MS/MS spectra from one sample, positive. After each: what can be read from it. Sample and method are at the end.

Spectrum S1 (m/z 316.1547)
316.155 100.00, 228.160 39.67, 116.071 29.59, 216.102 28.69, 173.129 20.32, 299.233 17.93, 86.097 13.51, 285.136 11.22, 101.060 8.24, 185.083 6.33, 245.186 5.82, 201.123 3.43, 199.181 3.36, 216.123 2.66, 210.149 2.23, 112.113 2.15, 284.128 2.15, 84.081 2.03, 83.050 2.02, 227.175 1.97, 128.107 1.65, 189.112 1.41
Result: Tentative formulas, best first: C18H22NO4+ (score 0.68, explains 71%). Assuming C18H22NO4+: main product ions: 284.128 C17H18NO3+, 216.123 C10H18NO4+, 216.102 C13H14NO2+, 128.107 C7H14NO+, 116.071 C5H10NO2+, 112.113 C7H14N+, 101.060 C5H9O2+, 86.097 C5H12N+, 84.081 C5H10N+, 83.050 C5H7O+. Retention 151 s.

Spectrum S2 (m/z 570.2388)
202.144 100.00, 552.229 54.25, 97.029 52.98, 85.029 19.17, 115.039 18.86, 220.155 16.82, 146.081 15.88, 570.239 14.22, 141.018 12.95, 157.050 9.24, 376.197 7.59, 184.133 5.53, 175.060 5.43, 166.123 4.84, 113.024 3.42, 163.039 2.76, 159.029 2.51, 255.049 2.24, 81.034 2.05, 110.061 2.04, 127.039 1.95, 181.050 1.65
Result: Likely formula C23H39NO15 ([M+H]+, ion C23H40NO15+). Class: Organooxygen compounds. Retention 152 s.
Annotated peaks: 85.029 = C4H5O2+; 97.029 = C5H5O2+; 115.039 = C5H7O3+; 141.018 = C6H5O4+; 146.081 = C6H12NO3+; 157.050 = C7H9O4+; 166.123 = C10H16NO+; 175.060 = C7H11O5+; 184.133 = C10H18NO2+; 202.144 = C10H20NO3+; 220.155 = C10H22NO4+; 376.197 = C17H30NO8+; 552.229 = C23H38NO14+ (loss of H2O); 570.239 = C23H40NO15+ precursor

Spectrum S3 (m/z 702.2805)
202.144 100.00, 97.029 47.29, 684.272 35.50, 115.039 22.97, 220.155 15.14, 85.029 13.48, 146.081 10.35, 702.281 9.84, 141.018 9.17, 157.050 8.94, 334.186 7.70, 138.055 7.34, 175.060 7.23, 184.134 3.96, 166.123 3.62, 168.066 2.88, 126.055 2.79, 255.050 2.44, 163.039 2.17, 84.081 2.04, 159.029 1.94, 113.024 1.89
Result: Likely formula C28H47NO19 ([M+H]+, ion C28H48NO19+). Class: Organooxygen compounds. Retention 152 s.
Annotated peaks: 85.029 = C4H5O2+; 97.029 = C5H5O2+; 115.039 = C5H7O3+; 138.055 = C7H8NO2+; 141.018 = C6H5O4+; 146.081 = C6H12NO3+; 157.050 = C7H9O4+; 175.060 = C7H11O5+; 202.144 = C10H20NO3+; 220.155 = C10H22NO4+; 334.186 = C15H28NO7+; 684.272 = C28H46NO18+ (loss of H2O); 702.281 = C28H48NO19+ precursor

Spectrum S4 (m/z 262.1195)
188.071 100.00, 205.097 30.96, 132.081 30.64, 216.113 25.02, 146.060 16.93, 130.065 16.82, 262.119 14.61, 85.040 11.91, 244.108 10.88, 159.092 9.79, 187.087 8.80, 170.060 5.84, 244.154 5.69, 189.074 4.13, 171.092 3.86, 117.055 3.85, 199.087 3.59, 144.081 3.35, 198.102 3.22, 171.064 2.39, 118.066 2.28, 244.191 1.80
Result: [M+H]+ of C13H15N3O3; a weak lead is Glycyl-tryptophan, NCC(=O)NC(Cc1c[nH]c2ccccc12)C(=O)O or something close to it. Class: Carboxylic acids and derivatives. Retention 165 s.
Candidates for C13H15N3O3 [M+H]+, with the chance of each: 0.68 Glycyl-tryptophan, NCC(=O)NC(Cc1c[nH]c2ccccc12)C(=O)O; 0.32 other
Annotated peaks: 85.040 = C3H5N2O+; 130.065 = C9H8N+; 132.081 = C9H10N+; 146.060 = C9H8NO+; 159.092 = C10H11N2+; 170.060 = C11H8NO+ (loss of C2H8N2O2); 187.087 = C11H11N2O+ (loss of C2H5NO2); 188.071 = C11H10NO2+ (loss of C2H6N2O); 205.097 = C11H13N2O2+ (loss of C2H3NO); 216.113 = C12H14N3O+ (loss of CH2O2); 244.108 = C13H14N3O2+ (loss of H2O); 262.119 = C13H16N3O3+ precursor

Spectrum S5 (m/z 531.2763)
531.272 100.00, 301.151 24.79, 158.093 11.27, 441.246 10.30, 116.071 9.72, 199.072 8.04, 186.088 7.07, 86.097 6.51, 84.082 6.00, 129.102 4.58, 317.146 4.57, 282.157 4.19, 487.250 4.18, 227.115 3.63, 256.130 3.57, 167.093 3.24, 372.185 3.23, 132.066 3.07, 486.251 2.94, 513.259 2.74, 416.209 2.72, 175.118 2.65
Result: Low-mass fragments fit 158.093 C6H12N3O2+, 132.066 C5H10NO3+, 116.071 C5H10NO2+, 86.097 C5H12N+, 84.082 C5H10N+. Commonly read as 86.097 (leucine or isoleucine immonium), 84.082 (lysine or pipecolate immonium), though other structures fit. Retention 167 s.

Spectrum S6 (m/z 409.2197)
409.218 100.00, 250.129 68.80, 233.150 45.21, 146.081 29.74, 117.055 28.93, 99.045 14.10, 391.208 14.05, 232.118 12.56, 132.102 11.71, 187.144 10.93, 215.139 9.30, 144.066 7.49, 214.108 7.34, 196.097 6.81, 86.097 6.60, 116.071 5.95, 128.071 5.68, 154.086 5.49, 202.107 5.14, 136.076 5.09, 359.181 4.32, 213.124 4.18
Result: Likely formula C17H32N2O9 ([M+H]+, ion C17H33N2O9+). Retention 168 s.
Annotated peaks: 86.097 = C5H12N+; 99.045 = C5H7O2+; 116.071 = C5H10NO2+; 117.055 = C5H9O3+; 128.071 = C6H10NO2+; 132.102 = C6H14NO2+; 136.076 = C8H10NO+; 144.066 = C6H10NO3+; 146.081 = C6H12NO3+; 154.086 = C8H12NO2+; 187.144 = C9H19N2O2+; 196.097 = C10H14NO3+; 202.107 = C9H16NO4+; 213.124 = C10H17N2O3+; 214.108 = C10H16NO4+; 215.139 = C10H19N2O3+; 232.118 = C10H18NO5+; 233.150 = C10H21N2O4+; 250.129 = C10H20NO6+; 359.181 = C16H27N2O7+ (loss of CH6O2); 391.208 = C17H31N2O8+ (loss of H2O); 409.218 = C17H33N2O9+ precursor

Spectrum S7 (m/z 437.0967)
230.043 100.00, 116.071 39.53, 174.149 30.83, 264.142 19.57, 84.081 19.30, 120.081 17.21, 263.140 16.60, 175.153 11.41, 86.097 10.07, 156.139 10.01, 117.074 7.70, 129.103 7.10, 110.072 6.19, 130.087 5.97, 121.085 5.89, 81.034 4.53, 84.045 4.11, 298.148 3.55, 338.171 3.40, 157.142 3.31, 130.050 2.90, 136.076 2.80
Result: Low-mass fragments fit 130.087 C6H12NO2+, 129.103 C6H13N2O+, 120.081 C8H10N+, 116.071 C5H10NO2+, 86.097 C5H12N+, 84.081 C5H10N+. Commonly read as 120.081 (phenylalanine immonium), 84.081 (lysine or pipecolate immonium), though other structures fit. Retention 175 s.

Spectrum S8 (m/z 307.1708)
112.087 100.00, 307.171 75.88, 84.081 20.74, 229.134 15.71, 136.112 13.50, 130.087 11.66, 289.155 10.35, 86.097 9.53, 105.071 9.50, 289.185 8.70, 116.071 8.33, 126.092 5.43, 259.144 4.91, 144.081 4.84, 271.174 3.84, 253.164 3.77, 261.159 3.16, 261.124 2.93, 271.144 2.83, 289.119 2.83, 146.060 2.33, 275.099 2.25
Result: Low-mass fragments fit 130.087 C6H12NO2+, 126.092 C7H12NO+, 116.071 C5H10NO2+, 105.071 C8H9+, 86.097 C5H12N+, 84.081 C5H10N+. Commonly read as 84.081 (lysine or pipecolate immonium), though other structures fit. Retention 177 s.

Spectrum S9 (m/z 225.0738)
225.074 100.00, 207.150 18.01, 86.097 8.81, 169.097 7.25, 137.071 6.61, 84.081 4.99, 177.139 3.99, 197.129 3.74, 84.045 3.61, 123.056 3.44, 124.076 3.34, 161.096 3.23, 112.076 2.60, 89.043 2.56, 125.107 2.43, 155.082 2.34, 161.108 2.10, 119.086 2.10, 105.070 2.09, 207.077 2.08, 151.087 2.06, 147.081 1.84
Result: Low-mass fragments fit 155.082 C7H11N2O2+, 123.056 C6H7N2O+, 84.045 C4H6NO+. Commonly read as 84.045 (glutamate or glutamine fragment), though other structures fit. Retention 178 s.

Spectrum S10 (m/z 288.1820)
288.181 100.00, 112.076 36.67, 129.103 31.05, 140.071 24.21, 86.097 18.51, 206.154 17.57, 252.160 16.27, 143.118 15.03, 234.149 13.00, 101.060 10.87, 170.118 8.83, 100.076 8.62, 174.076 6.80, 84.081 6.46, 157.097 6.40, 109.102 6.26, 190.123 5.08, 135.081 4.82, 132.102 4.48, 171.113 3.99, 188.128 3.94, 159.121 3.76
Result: Best ion formula, uncertain: C14H26NO5+. A better scan would help confirm this. Retention 180 s.
Annotated peaks: 84.081 = C5H10N+; 86.097 = C5H12N+; 100.076 = C5H10NO+; 101.060 = C5H9O2+; 109.102 = C8H13+; 112.076 = C6H10NO+; 132.102 = C6H14NO2+; 135.081 = C9H11O+; 140.071 = C7H10NO2+; 170.118 = C9H16NO2+; 174.076 = C7H12NO4+; 188.128 = C9H18NO3+; 190.123 = C12H16NO+ (loss of C2H10O4); 206.154 = C13H20NO+ (loss of CH6O4); 234.149 = C14H20NO2+ (loss of 3 H2O); 252.160 = C14H22NO3+ (loss of 2 H2O); 288.181 = C14H26NO5+ precursor

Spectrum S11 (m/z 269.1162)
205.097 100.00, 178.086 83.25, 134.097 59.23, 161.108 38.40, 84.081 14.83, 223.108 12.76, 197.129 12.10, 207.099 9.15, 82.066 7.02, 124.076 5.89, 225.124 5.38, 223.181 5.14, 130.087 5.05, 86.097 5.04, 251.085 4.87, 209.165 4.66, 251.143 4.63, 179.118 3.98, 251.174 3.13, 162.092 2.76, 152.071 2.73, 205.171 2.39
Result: Low-mass fragments fit 161.108 C10H13N2+, 134.097 C9H12N+, 130.087 C6H12NO2+, 124.076 C7H10NO+, 86.097 C5H12N+, 84.081 C5H10N+, 82.066 C5H8N+. Tentative formulas, best first: C12H18ClN4O+ (score 0.18, explains 66%). Retention 180 s.

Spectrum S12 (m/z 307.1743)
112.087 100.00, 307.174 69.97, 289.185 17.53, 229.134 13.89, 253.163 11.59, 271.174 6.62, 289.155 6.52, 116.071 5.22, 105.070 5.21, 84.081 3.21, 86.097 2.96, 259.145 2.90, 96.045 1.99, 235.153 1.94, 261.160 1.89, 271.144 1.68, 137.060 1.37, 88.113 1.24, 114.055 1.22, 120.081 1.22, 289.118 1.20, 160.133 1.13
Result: Low-mass fragments fit 116.071 C5H10NO2+, 105.070 C8H9+. Retention 180 s.

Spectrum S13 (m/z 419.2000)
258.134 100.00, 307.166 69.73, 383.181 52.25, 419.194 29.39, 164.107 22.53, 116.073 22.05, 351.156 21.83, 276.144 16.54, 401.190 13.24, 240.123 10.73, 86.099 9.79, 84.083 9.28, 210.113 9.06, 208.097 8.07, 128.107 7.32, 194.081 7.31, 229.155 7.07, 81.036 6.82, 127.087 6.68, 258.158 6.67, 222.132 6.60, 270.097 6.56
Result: Precursor loses H2O to 401.190. Low-mass fragments fit 128.107 C7H14NO+, 127.087 C6H11N2O+. Retention 182 s.

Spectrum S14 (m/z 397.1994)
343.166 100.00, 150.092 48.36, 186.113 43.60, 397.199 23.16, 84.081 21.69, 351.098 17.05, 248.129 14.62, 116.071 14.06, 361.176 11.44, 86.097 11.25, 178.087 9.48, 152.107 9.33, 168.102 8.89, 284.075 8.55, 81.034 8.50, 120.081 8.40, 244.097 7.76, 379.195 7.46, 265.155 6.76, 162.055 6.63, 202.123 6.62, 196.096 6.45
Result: Likely formula C19H28N2O7 ([M+H]+, ion C19H29N2O7+). Class: Carboxylic acids and derivatives. Retention 184 s.
Annotated peaks: 81.034 = C5H5O+; 84.081 = C5H10N+; 86.097 = C5H12N+; 116.071 = C5H10NO2+; 120.081 = C8H10N+; 150.092 = C9H12NO+; 152.107 = C9H14NO+; 162.055 = C9H8NO2+; 168.102 = C9H14NO2+; 178.087 = C10H12NO2+; 186.113 = C9H16NO3+; 196.096 = C10H14NO3+; 202.123 = C13H16NO+; 248.129 = C14H18NO3+; 265.155 = C14H21N2O3+; 343.166 = C19H23N2O4+ (loss of 3 H2O); 361.176 = C19H25N2O5+ (loss of 2 H2O); 397.199 = C19H29N2O7+ precursor

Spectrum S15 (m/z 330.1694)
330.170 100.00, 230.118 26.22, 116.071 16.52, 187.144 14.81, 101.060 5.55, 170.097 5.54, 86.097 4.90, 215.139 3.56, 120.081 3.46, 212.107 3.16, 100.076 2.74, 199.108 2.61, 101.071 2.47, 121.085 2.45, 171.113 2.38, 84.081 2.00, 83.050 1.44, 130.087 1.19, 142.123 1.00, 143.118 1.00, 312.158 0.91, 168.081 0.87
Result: Low-mass fragments fit 170.097 C12H12N+, 120.081 C8H10N+, 116.071 C5H10NO2+, 101.071 C4H9N2O+, 101.060 C5H9O2+, 100.076 C5H10NO+, 86.097 C5H12N+, 84.081 C5H10N+, 83.050 C5H7O+. Commonly read as 86.097 (leucine or isoleucine immonium), though other structures fit. Retention 184 s.

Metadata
Source: Mus musculus
Acquired on: Q Exactive
Preparation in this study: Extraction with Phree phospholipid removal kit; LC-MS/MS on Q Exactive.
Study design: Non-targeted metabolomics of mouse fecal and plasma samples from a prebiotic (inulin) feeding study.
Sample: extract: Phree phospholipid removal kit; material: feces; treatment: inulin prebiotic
Title: Plasma and Fecal Samples
Repository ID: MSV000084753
